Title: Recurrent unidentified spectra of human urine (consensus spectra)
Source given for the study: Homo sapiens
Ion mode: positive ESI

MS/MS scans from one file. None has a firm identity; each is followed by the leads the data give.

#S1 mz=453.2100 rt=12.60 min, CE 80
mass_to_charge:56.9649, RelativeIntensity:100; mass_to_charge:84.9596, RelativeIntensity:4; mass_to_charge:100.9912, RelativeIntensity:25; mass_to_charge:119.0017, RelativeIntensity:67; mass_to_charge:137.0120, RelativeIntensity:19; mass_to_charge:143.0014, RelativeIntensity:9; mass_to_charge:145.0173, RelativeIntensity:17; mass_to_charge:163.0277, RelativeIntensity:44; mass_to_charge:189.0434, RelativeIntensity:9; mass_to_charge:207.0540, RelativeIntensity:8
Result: The ion is C18H38KO10+. This ion alone may not settle the call. Some main peaks are unassigned, so the spectrum may be mixed.

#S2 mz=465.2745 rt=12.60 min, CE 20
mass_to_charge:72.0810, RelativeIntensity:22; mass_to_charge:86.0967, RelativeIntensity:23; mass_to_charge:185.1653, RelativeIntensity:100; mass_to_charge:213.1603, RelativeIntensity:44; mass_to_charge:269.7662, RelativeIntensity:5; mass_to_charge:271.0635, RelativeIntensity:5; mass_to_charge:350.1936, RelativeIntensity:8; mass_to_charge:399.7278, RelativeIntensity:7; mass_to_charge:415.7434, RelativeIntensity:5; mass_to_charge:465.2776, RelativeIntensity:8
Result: Tentative formulas, best first: C28H37N2O4+ (44% of fragment height). Small ions: 86.0967 C5H12N+, 72.0810 C4H10N+. Commonly read as 86.0967 (leucine or isoleucine immonium), though other structures fit.

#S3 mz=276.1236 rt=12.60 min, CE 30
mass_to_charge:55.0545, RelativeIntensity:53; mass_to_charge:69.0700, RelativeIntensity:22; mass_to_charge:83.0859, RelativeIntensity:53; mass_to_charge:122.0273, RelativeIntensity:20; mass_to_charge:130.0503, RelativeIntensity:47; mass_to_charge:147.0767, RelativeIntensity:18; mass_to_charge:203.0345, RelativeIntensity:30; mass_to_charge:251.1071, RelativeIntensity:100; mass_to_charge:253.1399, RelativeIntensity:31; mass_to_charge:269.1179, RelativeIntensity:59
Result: The ion is C15H18NO4+. This scan alone may not settle the call. Some main peaks are unassigned, so the spectrum may be mixed.
